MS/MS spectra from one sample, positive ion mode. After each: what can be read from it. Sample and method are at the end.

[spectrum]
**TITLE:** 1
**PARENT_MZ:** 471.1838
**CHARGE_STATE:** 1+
> 471.1841/100 (C20H32NaO11+ (precursor))
> 281.0998/47 (C12H18NaO6+ (loss of C8H14O5))
> 195.0629/29 (C8H12NaO4+)
> 299.1104/27 (C12H20NaO7+ (loss of C8H12O4))
> 213.0735/19 (C8H14NaO5+)
> 367.1366/18 (C16H24NaO8+ (loss of C4H8O3))
> 385.1471/16 (C16H26NaO9+ (loss of C4H6O2))
> 127.0366/2
Interpretation: Likely CC(O)CC(=O)OC(C)CC(=O)OC(C)CC(=O)OC(C)CC(=O)OC(C)CC(=O)O (C20H32O11, [M+Na]+). Retention time: 440 s.
Chance of each structure for C20H32O11 [M+Na]+: 0.78 CC(O)CC(=O)OC(C)CC(=O)OC(C)CC(=O)OC(C)CC(=O)OC(C)CC(=O)O; 0.22 other

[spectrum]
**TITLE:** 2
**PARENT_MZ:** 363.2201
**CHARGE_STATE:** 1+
> 345.2094/100 (C18H33O4S+ (loss of H2O))
> 363.2203/73 (C18H35O5S+ (precursor))
> 327.1989/69 (C18H31O3S+ (loss of 2 H2O))
> 167.0890/56 (C10H15S+ (loss of C8H20O5))
> 93.0700/50 (C7H9+)
> 81.0701/46 (C6H9+)
> 309.1883/44 (C18H29O2S+ (loss of 3 H2O))
> 95.0856/35 (C7H11+)
> 147.1169/28 (C11H15+)
> 145.0683/27 (C7H13OS+)
> 121.1012/26 (C9H13+)
> 97.0107/23 (C5H5S+)
> 163.1119/22 (C11H15O+)
> 133.0682/22 (C6H13OS+)
Interpretation: Best ion formula, uncertain: C18H35O5S+. Retention time: 427 s.

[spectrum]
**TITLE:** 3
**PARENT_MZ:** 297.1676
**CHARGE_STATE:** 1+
> 297.1675/100 (C14H26NaO5+ (precursor))
> 279.1955/20
> 261.1850/15
> 103.0754/14 (C5H11O2+ (loss of C9H15NaO3))
> 279.1596/14
> 159.1170/13 (C12H15+ (loss of C2H11NaO5))
> 243.1748/12
> 261.1489/12
> 95.0856/11 (C7H11+)
> 169.0471/11 (C6H10NaO4+ (loss of C8H16O))
> 233.1538/11
> 145.1013/10 (C11H13+ (loss of C3H13NaO5))
> 123.0805/10 (C8H11O+ (loss of C6H15NaO4))
> 81.0701/10 (C6H9+)
Interpretation: Likely formula C14H26O5 ([M+Na]+, ion C14H26NaO5+). This scan alone may not settle the call. Retention time: 440 s.

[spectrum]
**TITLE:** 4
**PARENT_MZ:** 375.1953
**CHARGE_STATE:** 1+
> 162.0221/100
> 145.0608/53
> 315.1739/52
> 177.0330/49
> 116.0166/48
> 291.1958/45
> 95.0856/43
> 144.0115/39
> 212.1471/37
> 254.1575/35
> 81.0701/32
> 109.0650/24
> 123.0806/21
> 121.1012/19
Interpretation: Neutral losses: C2H4O2 to 315.1739. Small ions: 145.0608 C5H9N2O3+, 123.0806 C8H11O+, 121.1012 C9H13+, 109.0650 C7H9O+, 95.0856 C7H11+, 81.0701 C6H9+. Ranked ion formulas (unconfirmed): C17H31N2O5S+, score 0.48. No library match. Retention time: 434 s.

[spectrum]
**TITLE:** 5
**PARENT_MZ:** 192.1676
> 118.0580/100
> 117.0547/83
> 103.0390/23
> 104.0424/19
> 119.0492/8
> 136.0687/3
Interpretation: Formula: undetermined. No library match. Retention time: 424 s.

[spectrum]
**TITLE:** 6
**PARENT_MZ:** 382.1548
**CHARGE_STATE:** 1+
> 250.1123/100 (C11H16N5S+ (loss of C5H8O4))
> 182.0497/61 (C6H8N5S+)
> 382.1536/43 (C16H24N5O4S+ (precursor))
> 194.0496/30 (C7H8N5S+ (loss of C9H16O4))
> 347.1848/26
> 101.0598/23 (C5H9O2+)
> 329.1741/17
> 365.1954/16
> 301.1795/13
> 365.1579/11
> 347.1472/11
> 319.1900/10
> 319.1531/8
> 283.1688/8
Interpretation: Tentatively CSc1nc(NCC=C(C)C)c2ncn(C3OC(CO)C(O)C3O)c2n1 (C16H23N5O4S, [M+H]+). Class: Purine nucleosides. Retention time: 444 s.
Chance of each structure for C16H23N5O4S [M+H]+: 0.69 CSc1nc(NCC=C(C)C)c2ncn(C3OC(CO)C(O)C3O)c2n1; 0.31 other

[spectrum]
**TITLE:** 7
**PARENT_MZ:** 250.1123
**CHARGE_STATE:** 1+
> 182.0497/100 (C6H8N5S+ (loss of C5H8))
> 250.1124/56 (C11H16N5S+ (precursor))
> 194.0496/18 (C7H8N5S+ (loss of C4H8))
> 133.0861/13
> 87.0442/9
> 134.0462/4
Interpretation: Tentatively N-(3-methylbut-2-enyl)-2-methylsulfanyl-7H-purin-6-amine, CSc1nc(NCC=C(C)C)c2[nH]cnc2n1 (C11H15N5S, [M+H]+). Retention time: 432 s.
Chance of each structure for C11H15N5S [M+H]+: 0.58 N-(3-methylbut-2-enyl)-2-methylsulfanyl-7H-purin-6-amine, CSc1nc(NCC=C(C)C)c2[nH]cnc2n1; 0.42 other

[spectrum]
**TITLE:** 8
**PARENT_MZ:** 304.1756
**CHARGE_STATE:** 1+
> 142.0865/100
> 259.1449/94
> 143.1068/77 (C8H15O2+ (loss of C6H11NO4))
> 251.1644/70
> 95.0858/70 (C7H11+)
> 125.0962/63 (C8H13O+ (loss of C6H13NO5))
> 149.0963/63 (C10H13O+ (loss of C4H13NO5))
> 286.1485/62
> 93.0702/61 (C7H9+)
> 286.1828/60
> 237.1132/59 (C13H17O4+ (loss of CH9NO2))
> 107.0859/56 (C8H11+ (loss of C6H15NO6))
> 258.1524/55
> 81.0702/48 (C6H9+)
Interpretation: Ion formula C14H26NO6+; adduct and structure open. This scan alone may not settle the call. Retention time: 423 s.

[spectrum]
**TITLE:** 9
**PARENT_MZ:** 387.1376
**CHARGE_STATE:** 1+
> 105.0336/100 (C7H5O+)
> 148.0758/32 (C9H10NO+)
> 176.0531/32 (C10H10NS+)
> 298.0900/20 (C17H16NO2S+ (loss of C3H7NO2))
> 205.0320/12 (C11H9O2S+ (loss of C9H14N2O2))
> 217.0976/11 (C12H13N2O2+ (loss of C8H10O2S))
> 280.0794/10 (C17H14NOS+ (loss of C3H9NO3))
> 326.0850/10 (C18H16NO3S+ (loss of C2H7NO))
> 122.0602/10 (C7H8NO+)
> 174.0551/8 (C10H8NO2+)
> 146.0602/6 (C9H8NO+)
> 151.0214/4
> 95.0492/4
> 223.0427/3
Interpretation: Likely formula C20H22N2O4S ([M+H]+, ion C20H23N2O4S+). Retention time: 424 s.

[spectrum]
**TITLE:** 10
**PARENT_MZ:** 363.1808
> 345.2098/100
> 327.1989/74
> 363.1796/48 (C20H27O6+ (precursor))
> 81.0701/43 (C6H9+)
> 309.1876/41
> 93.0700/38 (C7H9+)
> 111.0264/35
> 345.1699/34 (C20H25O5+ (loss of H2O))
> 299.1648/32 (C19H23O3+ (loss of CH2O2 + H2O))
> 107.0857/31 (C8H11+)
> 109.1013/31 (C8H13+)
> 95.0857/30 (C7H11+)
> 119.0857/30 (C9H11+)
> 181.0686/24
Interpretation: Best ion formula, uncertain: C20H27O6+. Retention time: 433 s.

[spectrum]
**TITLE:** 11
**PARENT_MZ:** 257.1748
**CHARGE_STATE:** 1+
> 229.1336/100
> 242.1052/80
> 221.1539/72 (C14H21O2+ (loss of 2 H2O))
> 193.1589/58 (C13H21O+ (loss of CH2O2 + H2O))
> 111.0441/56 (C6H7O2+ (loss of C8H18O2))
> 239.1643/54 (C14H23O3+ (loss of H2O))
> 228.0891/53
> 229.0981/53
> 101.0598/46 (C5H9O2+ (loss of C9H16O2))
> 129.0547/32 (C6H9O3+ (loss of C8H16O))
> 95.0856/32 (C7H11+ (loss of C7H14O4))
> 212.1072/29
> 155.1068/24 (C9H15O2+ (loss of C5H10O2))
> 85.1013/23 (C6H13+ (loss of C8H12O4))
Interpretation: Likely formula C14H24O4 ([M+H]+, ion C14H25O4+). This scan alone may not settle the call. Retention time: 442 s.

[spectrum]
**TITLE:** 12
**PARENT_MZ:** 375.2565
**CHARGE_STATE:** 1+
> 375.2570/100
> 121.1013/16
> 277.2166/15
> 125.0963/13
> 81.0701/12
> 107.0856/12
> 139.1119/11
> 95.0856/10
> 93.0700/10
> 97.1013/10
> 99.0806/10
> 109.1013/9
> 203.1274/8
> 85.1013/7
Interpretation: Small ions: 139.1119 C9H15O+, 125.0963 C8H13O+, 121.1013 C9H13+, 109.1013 C8H13+, 107.0856 C8H11+, 99.0806 C6H11O+, 97.1013 C7H13+, 95.0856 C7H11+, 93.0700 C7H9+, 85.1013 C6H13+, 81.0701 C6H9+. Ranked ion formulas (unconfirmed): C20H39O4S+, score 0.48. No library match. Retention time: 429 s.

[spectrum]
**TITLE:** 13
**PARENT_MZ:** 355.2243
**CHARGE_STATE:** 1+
> 112.9999/100 (CH6O4P+)
> 171.0418/49 (C4H12O5P+ (loss of C12H24O))
> 337.2146/10 (C16H34O5P+ (loss of H2O))
> 320.1576/7
> 153.0313/7 (C4H10O4P+)
> 338.1677/4
> 121.1013/4 (C9H13+)
> 95.0856/3
> 107.0856/3
> 109.1011/3
Interpretation: Best ion formula, uncertain: C16H36O6P+. This spectrum alone may not be enough to confirm it. Retention time: 439 s.
Chance of each structure for C16H35O6P [M+H]+: 0.10 CCCCOCCOP(=O)(OCCCC)OCCOCCCC (in silico); 0.90 other

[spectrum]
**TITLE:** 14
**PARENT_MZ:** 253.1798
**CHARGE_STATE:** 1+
> 253.1788/100 (C15H25O3+ (precursor))
> 235.1332/78
> 221.1543/66 (C14H21O2+ (loss of CH4O))
> 147.1169/40 (C11H15+ (loss of C4H10O3))
> 119.0857/40 (C9H11+ (loss of C6H14O3))
> 177.1275/39 (C12H17O+ (loss of C3H8O2))
> 221.1361/36
> 123.0805/34 (C8H11O+ (loss of C7H14O2))
> 107.0857/34 (C8H11+ (loss of C7H14O3))
> 207.1380/33 (C13H19O2+ (loss of C2H6O))
> 133.1013/32 (C10H13+ (loss of C5H12O3))
> 137.0963/31 (C9H13O+ (loss of C6H12O2))
> 189.1277/29 (C13H17O+ (loss of C2H8O2))
> 95.0857/28 (C7H11+ (loss of C8H14O3))
Interpretation: Ion formula C15H25O3+; adduct and structure open. Retention time: 442 s.

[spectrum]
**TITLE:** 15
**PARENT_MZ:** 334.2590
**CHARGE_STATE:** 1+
> 221.1539/100 (C14H21O2+ (loss of C3H15NO3))
> 239.1645/82 (C14H23O3+ (loss of C3H13NO2))
> 193.1588/44
> 253.1804/18 (C15H25O3+ (loss of C2H11NO2))
> 257.1754/13 (C14H25O4+ (loss of C3H11NO))
> 144.0808/11
> 95.0855/11 (C7H11+)
> 289.2025/11
> 155.1068/10 (C9H15O2+ (loss of C8H21NO3))
> 317.1757/10
> 129.0547/10 (C6H9O3+)
> 235.1696/9 (C15H23O2+ (loss of C2H13NO3))
> 316.1942/9
> 137.0963/9 (C9H13O+ (loss of C8H23NO4))
Interpretation: Likely formula C17H32O5 ([M+NH4]+, ion C17H36NO5+). Retention time: 438 s.

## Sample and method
Source given for the study: environmental samples
Instrument: Q Exactive
Study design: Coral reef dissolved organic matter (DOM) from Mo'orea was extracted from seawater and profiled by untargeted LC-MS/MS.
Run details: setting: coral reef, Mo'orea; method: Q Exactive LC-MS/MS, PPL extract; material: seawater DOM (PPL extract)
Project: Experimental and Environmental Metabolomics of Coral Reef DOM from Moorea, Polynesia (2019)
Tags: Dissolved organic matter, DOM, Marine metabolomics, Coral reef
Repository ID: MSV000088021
